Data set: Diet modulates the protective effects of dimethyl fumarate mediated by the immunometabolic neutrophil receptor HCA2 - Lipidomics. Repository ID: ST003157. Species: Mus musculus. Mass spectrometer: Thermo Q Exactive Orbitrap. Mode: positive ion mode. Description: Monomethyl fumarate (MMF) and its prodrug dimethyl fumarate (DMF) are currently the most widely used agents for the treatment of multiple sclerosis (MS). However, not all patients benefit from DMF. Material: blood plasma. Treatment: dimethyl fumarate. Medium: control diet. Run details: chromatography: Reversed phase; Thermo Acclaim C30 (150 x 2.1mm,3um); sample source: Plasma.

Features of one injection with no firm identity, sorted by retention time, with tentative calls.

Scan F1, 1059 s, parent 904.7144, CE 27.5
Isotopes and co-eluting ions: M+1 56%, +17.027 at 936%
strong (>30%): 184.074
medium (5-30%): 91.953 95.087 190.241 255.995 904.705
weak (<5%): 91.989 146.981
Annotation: Probably PC O-46:6, C54H98NO7P, as [M+H]+. (p = 0.84).
Peaks:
  95.087 C7H11+
  184.074 C5H15NO4P+

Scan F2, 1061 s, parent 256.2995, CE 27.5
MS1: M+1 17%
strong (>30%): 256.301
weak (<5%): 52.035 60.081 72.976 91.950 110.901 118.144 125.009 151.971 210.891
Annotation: Tentative composition C17H38N+.

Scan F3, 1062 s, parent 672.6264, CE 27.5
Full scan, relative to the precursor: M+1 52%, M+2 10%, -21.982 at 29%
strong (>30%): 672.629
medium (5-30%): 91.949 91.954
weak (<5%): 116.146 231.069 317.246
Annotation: Tentative composition C42H83NNaO3+. Another ion of the same compound would help confirm this.

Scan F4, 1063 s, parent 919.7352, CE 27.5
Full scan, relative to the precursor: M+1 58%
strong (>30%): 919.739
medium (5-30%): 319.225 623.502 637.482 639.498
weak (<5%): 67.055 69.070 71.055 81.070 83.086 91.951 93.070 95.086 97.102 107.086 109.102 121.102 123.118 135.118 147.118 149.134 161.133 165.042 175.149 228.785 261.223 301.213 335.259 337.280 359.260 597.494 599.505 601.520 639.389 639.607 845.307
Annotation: Tentative composition C57H100NaO7+.
Peaks:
  67.055 C5H7+
  81.070 C6H9+
  83.086 C6H11+
  93.070 C7H9+
  95.086 C7H11+
  97.102 C7H13+
  107.086 C8H11+
  109.102 C8H13+
  121.102 C9H13+
  123.118 C9H15+
  135.118 C10H15+
  301.213 C18H30NaO2+
  597.494 C39H65O4+
  919.739 C57H100NaO7+ (precursor)

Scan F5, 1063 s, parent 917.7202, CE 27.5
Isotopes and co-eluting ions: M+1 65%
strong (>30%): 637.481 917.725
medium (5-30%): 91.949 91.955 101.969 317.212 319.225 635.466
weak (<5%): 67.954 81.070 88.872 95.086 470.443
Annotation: C57H98NaO7+; most likely C57H98O7 as [M+Na]+. No structure assigned. (p = 0.74).
Peaks:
  81.070 C6H9+
  95.086 C7H11+
  319.225 C18H32NaO3+
  917.725 C57H98NaO7+ (precursor)

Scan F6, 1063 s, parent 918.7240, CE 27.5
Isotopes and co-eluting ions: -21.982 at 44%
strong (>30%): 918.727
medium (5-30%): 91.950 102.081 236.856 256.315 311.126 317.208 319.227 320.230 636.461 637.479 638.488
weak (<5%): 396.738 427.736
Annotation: Tentative composition C57H98NaO7+.

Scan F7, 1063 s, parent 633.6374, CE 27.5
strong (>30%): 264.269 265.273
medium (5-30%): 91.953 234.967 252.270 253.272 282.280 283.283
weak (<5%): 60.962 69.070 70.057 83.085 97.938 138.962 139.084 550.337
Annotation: A weak lead: Cer 42:1;O2, C42H83NO3, [M+H-H2O]+. What was isolated is the M+1 isotope of that ion. (p = 0.57)

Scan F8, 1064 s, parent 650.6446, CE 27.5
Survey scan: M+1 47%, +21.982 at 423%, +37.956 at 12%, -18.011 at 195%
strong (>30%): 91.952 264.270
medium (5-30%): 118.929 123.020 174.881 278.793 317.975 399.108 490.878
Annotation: Tentative composition C42H84NO3+. Some main peaks are unassigned, so the spectrum may be mixed.
